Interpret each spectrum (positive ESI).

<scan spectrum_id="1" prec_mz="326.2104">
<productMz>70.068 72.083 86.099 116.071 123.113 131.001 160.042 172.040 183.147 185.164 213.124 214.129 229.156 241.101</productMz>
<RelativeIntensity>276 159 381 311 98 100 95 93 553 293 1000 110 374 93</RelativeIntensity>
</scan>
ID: Ion formula probably C16H28N3O4+. tR 2.0 min.
Structure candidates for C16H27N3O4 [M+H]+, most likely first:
  Ile-Pro-Pro, CCC(C)C(N)C(=O)N1CCCC1C(=O)N1CCCC1C(=O)O, p=31%
  Leu-Pro-Pro, CC(C)CC(N)C(=O)N1CCCC1C(=O)N1CCCC1C(=O)O, p=18%
  Pro-Ile-Pro, CCC(C)C(NC(=O)C1CCCN1)C(=O)N1CCCC1C(=O)O, p=3%
  other, p=48%
Peak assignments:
  116.071 C5H10NO2+
  172.040 C10H6NO2+ loss of C6H22N2O2
  183.147 C10H19N2O+ loss of C6H9NO3
  185.164 C10H21N2O+ loss of C6H7NO3
  213.124 C10H17N2O3+ loss of C6H11NO
  229.156 C11H21N2O3+ loss of C5H7NO

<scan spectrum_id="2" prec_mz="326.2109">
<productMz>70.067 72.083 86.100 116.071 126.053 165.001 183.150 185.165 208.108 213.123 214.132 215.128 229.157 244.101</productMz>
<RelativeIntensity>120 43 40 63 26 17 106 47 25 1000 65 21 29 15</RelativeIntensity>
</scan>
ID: [M+H]+ of C16H27N3O4; a weak lead is Ile-Pro-Pro, CCC(C)C(N)C(=O)N1CCCC1C(=O)N1CCCC1C(=O)O or something close to it. tR 2.0 min.
Structure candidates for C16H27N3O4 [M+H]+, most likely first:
  Ile-Pro-Pro, CCC(C)C(N)C(=O)N1CCCC1C(=O)N1CCCC1C(=O)O, p=32%
  Leu-Pro-Pro, CC(C)CC(N)C(=O)N1CCCC1C(=O)N1CCCC1C(=O)O, p=26%
  other, p=42%
Peak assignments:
  70.067 C4H8N+
  116.071 C5H10NO2+
  183.150 C10H19N2O+ loss of C6H9NO3
  185.165 C10H21N2O+ loss of C6H7NO3
  213.123 C10H17N2O3+ loss of C6H11NO

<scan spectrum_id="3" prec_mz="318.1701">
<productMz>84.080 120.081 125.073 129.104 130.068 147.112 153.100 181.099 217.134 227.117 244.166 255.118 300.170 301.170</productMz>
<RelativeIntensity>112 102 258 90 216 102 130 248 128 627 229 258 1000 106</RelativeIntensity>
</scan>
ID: Ion formula probably C18H24NO4+. A better scan would help confirm this. Some main peaks are unassigned, so the spectrum may be mixed. tR 2.0 min.

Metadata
Source: Pseudomonas aeruginosa
Acquired on: microTOF LC
This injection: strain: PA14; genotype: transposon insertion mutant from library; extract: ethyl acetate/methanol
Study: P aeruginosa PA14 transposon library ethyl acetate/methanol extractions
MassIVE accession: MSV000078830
